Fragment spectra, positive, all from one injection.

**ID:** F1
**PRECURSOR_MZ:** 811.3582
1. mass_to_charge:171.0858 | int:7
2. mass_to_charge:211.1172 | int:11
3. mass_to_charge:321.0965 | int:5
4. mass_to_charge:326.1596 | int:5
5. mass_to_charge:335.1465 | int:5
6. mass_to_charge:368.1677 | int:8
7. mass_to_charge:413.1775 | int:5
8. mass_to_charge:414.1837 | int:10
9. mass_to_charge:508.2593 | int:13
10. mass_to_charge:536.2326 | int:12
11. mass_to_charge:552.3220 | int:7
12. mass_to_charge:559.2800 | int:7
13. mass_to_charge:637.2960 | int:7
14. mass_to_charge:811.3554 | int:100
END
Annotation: Small ions: 171.0858 C6H11N4O2+. RT 1.8 min.

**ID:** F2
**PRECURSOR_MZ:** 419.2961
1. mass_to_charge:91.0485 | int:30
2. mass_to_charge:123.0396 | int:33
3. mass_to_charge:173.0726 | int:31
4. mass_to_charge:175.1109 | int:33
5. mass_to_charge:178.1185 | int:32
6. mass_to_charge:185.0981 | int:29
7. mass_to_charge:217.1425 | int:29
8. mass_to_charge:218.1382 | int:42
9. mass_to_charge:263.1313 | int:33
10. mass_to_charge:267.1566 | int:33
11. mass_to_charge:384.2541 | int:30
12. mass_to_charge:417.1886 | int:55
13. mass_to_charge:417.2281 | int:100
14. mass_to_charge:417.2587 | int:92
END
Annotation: Unassigned. RT 4.8 min.

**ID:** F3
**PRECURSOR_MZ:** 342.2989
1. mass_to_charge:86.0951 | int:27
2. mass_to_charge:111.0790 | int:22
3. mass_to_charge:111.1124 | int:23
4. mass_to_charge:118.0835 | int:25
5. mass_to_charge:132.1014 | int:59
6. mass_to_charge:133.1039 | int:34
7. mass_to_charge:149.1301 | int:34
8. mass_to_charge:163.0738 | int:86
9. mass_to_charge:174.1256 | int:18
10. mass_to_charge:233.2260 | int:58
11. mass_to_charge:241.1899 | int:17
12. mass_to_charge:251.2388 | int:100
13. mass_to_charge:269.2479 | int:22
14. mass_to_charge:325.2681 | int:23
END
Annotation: Ion formula probably C20H40NO3+. RT 7.1 min.

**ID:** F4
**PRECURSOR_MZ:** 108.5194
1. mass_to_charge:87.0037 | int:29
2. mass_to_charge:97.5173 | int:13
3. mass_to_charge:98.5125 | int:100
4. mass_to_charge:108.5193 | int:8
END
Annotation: Reads as inorganic or metal-containing ion. A better scan would help confirm this. RT 10.0 min.

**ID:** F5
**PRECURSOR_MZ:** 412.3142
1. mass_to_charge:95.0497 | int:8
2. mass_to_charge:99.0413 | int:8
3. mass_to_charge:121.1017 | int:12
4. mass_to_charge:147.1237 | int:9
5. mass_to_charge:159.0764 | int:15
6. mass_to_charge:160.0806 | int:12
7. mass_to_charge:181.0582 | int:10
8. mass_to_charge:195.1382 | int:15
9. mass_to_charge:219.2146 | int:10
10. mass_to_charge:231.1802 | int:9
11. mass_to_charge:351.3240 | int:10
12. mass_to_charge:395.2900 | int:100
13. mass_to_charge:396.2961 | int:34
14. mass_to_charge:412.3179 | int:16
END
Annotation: Ion formula probably C22H42N3O4+. A better scan would help confirm this. RT 5.8 min.
Assigned peaks: 412.3179: C22H42N3O4+ (precursor) | 395.2900: C22H39N2O4+ loss of NH3 | 195.1382: C12H19O2+ | 159.0764: C6H11N2O3+ | 121.1017: C9H13+ | 95.0497: C6H7O+

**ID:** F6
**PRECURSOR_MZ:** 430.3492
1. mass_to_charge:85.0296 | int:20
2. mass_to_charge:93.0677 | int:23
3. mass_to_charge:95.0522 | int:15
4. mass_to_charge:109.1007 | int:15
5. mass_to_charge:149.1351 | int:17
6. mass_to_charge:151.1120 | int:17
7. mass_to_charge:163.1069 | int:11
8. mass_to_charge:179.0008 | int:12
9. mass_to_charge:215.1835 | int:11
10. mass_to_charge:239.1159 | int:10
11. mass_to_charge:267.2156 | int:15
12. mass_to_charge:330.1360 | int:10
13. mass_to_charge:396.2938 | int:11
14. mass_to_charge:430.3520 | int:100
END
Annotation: Small ions: 151.1120 C10H15O+, 109.1007 C8H13+. RT 5.9 min.

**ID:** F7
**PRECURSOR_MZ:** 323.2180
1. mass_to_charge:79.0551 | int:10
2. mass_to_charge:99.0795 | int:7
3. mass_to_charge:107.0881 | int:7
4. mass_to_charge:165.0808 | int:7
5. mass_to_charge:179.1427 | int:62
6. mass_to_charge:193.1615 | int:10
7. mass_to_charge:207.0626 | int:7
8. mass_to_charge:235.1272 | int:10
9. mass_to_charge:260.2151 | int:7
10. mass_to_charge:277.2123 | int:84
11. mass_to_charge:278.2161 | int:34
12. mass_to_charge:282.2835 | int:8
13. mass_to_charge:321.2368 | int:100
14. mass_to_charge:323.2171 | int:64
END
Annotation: Mass differences fit CH2O2 to 277.2123. Small ions: 79.0551 C6H7+. RT 7.3 min.

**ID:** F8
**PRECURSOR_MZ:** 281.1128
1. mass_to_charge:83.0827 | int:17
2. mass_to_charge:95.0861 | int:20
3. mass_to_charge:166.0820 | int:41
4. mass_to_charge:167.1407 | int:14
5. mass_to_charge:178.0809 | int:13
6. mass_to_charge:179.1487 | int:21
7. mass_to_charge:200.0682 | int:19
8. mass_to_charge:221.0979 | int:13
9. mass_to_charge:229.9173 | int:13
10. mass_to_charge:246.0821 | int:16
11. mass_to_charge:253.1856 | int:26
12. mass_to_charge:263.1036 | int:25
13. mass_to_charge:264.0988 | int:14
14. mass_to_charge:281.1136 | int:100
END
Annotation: Ion formula probably C13H17N2O5+. RT 1.5 min.

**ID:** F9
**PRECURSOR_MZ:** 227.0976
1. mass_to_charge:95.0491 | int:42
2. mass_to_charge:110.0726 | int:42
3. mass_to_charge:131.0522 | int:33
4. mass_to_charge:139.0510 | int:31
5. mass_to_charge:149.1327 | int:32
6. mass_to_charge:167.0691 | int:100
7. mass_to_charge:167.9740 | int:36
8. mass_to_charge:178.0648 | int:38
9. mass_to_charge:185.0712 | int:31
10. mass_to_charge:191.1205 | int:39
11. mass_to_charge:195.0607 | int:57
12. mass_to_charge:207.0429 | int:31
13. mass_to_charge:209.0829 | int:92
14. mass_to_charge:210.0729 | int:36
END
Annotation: Mass differences fit HCl to 191.1205. Small ions: 149.1327 C11H17+. RT 2.2 min.

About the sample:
Species: Homo sapiens
MS platform: maXis
Study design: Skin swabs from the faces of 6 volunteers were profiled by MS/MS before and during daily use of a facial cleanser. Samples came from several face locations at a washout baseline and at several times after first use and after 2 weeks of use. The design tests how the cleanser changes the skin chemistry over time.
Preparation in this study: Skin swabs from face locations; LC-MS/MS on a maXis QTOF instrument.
Run details: time: day 1, 0 hours after first use; material: facial skin swab; treatment: Colgate facial cleanser
Project: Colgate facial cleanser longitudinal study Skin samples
Tags: Facial cleanser, skin, temporal
